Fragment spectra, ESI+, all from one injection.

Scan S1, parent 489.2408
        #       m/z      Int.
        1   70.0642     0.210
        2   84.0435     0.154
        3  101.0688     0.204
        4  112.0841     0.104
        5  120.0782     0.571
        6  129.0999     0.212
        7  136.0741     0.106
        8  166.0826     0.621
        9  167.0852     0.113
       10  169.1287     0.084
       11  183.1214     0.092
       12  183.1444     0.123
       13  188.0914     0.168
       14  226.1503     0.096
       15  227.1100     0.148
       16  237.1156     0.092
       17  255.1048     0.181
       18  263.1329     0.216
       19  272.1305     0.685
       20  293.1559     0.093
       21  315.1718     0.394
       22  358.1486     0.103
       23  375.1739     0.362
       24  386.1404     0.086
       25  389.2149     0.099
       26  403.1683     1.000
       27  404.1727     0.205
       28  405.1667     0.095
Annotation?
Low-mass fragments fit 70.0642 C4H8N+. Formula: undetermined. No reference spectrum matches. RT 3.4 min.

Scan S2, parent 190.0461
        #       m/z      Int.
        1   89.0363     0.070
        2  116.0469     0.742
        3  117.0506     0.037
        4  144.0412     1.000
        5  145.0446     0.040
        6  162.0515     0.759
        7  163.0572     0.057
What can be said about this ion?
Losses from the precursor: CO to 162.0515, CH2O2 to 144.0412. Tentative formulas, best first: C5H8N3O5+ (71% of fragment height). If right, neutral C5H7N3O5, [M+H]+. If C5H8N3O5+: fragment formulas: 162.0515 C4H8N3O4+, 144.0412 C4H6N3O3+. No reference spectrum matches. RT 3.4 min.

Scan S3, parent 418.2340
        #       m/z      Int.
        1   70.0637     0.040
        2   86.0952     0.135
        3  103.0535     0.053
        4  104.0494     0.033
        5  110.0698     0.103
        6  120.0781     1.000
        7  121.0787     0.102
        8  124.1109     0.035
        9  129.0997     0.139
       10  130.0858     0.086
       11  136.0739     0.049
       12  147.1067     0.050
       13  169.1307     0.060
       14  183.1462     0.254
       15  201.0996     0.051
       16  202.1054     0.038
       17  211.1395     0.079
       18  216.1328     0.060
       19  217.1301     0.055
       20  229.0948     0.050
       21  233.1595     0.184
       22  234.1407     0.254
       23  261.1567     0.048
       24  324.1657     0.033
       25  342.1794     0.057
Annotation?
Low-mass fragments fit 103.0535 C8H7+, 86.0952 C5H12N+. Formula: undetermined. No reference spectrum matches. RT 3.4 min.

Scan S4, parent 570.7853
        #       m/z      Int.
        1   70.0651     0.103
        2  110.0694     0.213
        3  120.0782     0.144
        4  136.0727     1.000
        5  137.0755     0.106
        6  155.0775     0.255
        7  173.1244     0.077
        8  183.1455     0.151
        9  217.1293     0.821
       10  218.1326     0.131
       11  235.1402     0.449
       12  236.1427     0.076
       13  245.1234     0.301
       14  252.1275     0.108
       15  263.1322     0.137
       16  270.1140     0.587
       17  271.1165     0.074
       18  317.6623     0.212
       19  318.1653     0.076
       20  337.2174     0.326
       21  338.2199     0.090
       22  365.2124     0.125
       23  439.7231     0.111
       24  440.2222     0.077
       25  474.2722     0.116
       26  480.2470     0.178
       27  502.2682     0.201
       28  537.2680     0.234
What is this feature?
Low-mass fragments fit 70.0651 C4H8N+. Formula: undetermined. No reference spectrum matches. RT 3.5 min.

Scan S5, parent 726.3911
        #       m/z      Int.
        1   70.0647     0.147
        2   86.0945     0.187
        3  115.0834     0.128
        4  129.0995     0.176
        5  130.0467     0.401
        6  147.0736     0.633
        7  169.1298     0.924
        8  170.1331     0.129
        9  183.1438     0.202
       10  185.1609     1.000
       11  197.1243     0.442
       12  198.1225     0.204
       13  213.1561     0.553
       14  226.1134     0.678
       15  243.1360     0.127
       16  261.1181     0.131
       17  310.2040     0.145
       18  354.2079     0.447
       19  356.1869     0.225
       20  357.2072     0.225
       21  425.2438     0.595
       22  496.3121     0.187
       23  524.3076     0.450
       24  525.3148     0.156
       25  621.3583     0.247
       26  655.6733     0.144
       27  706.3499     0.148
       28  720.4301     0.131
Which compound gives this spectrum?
Low-mass fragments fit 70.0647 C4H8N+. Formula: undetermined. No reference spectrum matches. RT 3.5 min.

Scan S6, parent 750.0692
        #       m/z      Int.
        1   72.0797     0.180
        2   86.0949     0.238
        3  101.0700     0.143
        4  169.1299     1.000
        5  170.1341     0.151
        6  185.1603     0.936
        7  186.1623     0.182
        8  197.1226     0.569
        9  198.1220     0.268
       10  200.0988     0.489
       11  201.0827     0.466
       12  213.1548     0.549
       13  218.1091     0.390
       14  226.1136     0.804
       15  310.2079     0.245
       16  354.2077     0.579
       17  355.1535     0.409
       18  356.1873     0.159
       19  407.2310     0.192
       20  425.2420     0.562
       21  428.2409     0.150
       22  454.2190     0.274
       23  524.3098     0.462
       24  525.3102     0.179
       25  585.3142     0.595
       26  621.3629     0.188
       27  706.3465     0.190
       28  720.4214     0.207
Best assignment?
Low-mass fragments fit 101.0700 C4H9N2O+, 72.0797 C4H10N+. Formula: undetermined. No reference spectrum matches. RT 3.5 min.

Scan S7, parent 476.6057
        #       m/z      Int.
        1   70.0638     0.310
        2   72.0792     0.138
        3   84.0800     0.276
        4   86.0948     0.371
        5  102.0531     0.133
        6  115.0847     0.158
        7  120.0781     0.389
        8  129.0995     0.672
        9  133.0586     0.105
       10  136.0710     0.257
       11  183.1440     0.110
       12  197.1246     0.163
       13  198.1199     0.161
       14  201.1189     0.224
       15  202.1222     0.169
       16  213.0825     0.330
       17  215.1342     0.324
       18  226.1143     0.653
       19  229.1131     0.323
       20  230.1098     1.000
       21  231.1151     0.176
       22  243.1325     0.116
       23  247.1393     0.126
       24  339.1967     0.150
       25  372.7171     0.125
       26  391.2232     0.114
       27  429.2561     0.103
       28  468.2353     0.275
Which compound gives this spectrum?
Low-mass fragments fit 84.0800 C5H10N+, 70.0638 C4H8N+. Formula: undetermined. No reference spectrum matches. RT 3.5 min.

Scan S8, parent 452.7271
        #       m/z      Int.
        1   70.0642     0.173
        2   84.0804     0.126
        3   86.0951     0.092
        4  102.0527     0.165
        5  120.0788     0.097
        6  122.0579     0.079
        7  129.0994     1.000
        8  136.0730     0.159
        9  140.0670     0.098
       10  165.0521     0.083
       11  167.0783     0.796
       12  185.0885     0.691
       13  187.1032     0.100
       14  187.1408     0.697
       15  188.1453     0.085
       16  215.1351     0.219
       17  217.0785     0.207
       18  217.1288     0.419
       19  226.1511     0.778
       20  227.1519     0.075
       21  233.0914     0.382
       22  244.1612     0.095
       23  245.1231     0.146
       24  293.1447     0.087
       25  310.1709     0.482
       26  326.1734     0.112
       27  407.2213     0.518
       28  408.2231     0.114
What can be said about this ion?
Low-mass fragments fit 86.0951 C5H12N+, 84.0804 C5H10N+, 70.0642 C4H8N+. Formula: undetermined. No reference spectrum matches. RT 3.4 min.

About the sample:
Species: Mus musculus
MS platform: impact
Method: C18 RP-UHPLC, Bruker Maxis Impact, positive mode LC-MS/MS
Keywords: GNPS, Metabolomics, mus musculus
MassIVE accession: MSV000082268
